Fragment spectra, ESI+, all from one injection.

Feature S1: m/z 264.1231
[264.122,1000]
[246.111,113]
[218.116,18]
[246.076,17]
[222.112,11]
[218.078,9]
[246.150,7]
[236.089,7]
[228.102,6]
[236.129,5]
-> Ion C14H18NO4+, likely [M+H]+ of C14H17NO4; structure open. Elutes at 103 s.
Peak formulas, by exact mass: 218.116 C13H16NO2+ loss of CH2O2; 222.112 C12H16NO3+ loss of C2H2O; 228.102 C14H14NO2+ loss of 2 H2O; 246.111 C14H16NO3+ loss of H2O; 264.122 precursor

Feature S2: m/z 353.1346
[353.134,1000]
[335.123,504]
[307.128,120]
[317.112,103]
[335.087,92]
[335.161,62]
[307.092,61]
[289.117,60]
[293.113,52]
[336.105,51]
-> Best ion formula, uncertain: C16H21N2O7+. This scan alone may not settle the call. Elutes at 106 s.
Peak formulas, by exact mass: 289.117 C15H17N2O4+ loss of CH2O2 + H2O; 307.092 C14H15N2O6+ loss of C2H6O; 317.112 C16H17N2O5+ loss of 2 H2O; 335.123 C16H19N2O6+ loss of H2O; 353.134 precursor

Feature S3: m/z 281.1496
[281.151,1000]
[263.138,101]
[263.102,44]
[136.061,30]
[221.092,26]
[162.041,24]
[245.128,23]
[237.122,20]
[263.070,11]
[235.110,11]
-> Mass differences fit H2O to 263.138, 2 H2O to 245.128. Low-mass fragments fit 136.061 C5H6N5+. Possible markers: 136.061 (protonated adenine). Elutes at 109 s.

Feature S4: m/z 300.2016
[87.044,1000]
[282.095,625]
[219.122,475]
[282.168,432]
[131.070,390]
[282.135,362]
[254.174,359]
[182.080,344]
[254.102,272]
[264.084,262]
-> Best ion formula, uncertain: C12H30NO7+. This scan alone may not settle the call. Elutes at 110 s.

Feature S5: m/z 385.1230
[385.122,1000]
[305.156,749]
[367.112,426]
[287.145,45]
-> [M+Na]+ of C12H27O10P, probably hexaethylene glycol monophosphate, O=P(O)(O)OCCOCCOCCOCCOCCOCCO. Class: Organic phosphoric acids and derivatives. Elutes at 113 s.
Peak formulas, by exact mass: 287.145 C12H24NaO6+ loss of H3PO4; 305.156 C12H26NaO7+ loss of HPO3; 367.112 C12H25NaO9P+ loss of H2O; 385.122 precursor
Chance of each structure for C12H27O10P [M+Na]+: hexaethylene glycol monophosphate, O=P(O)(O)OCCOCCOCCOCCOCCOCCO: 0.73; not listed: 0.27

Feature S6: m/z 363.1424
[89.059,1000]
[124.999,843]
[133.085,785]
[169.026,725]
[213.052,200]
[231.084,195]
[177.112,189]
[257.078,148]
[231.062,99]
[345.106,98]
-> Tentatively hexaethylene glycol monophosphate, O=P(O)(O)OCCOCCOCCOCCOCCOCCO (C12H27O10P, [M+H]+). Class: Organic phosphoric acids and derivatives. This scan alone may not settle the call. Elutes at 113 s.
Peak formulas, by exact mass: 89.059 C4H9O2+; 124.999 C2H6O4P+; 133.085 C6H13O3+; 169.026 C4H10O5P+ loss of C8H18O5; 177.112 C8H17O4+ loss of C4H11O6P; 213.052 C6H14O6P+ loss of C6H14O4; 231.062 C6H16O7P+ loss of C6H12O3; 257.078 C8H18O7P+ loss of C4H10O3
Chance of each structure for C12H27O10P [M+H]+: hexaethylene glycol monophosphate, O=P(O)(O)OCCOCCOCCOCCOCCOCCO: 0.54; bis[2-[2-(2-hydroxyethoxy)ethoxy]ethyl] hydrogen phosphate, O=P(O)(OCCOCCOCCO)OCCOCCOCCO: 0.09; not listed: 0.37

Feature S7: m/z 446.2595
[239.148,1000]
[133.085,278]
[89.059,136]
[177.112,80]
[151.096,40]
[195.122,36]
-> Tentative formulas, best first: C18H40NO11+ (score 0.59, explains 95%). Top candidate: [M+NH4]+ of C18H36O11. Under C18H40NO11+: fragments: 239.148 C10H23O6+, 177.112 C8H17O4+, 133.085 C6H13O3+, 89.059 C4H9O2+. Elutes at 119 s.

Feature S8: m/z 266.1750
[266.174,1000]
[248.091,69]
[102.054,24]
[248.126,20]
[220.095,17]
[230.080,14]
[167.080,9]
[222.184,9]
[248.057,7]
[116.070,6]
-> Best ion formula, uncertain: C15H24NO3+. This scan alone may not settle the call. Elutes at 119 s.

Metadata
Source given for the study: environmental samples
Mass spectrometer: LTQ Orbitrap Elite
This injection: method: LC-MS/MS positive mode, LTQ Orbitrap Elite; material: seawater or river water; site: Imperial Beach; extract: PPL solid-phase extraction; setting: pier ocean water; latitude and longitude as deposited: 32.58 N, 117.14 W
Project: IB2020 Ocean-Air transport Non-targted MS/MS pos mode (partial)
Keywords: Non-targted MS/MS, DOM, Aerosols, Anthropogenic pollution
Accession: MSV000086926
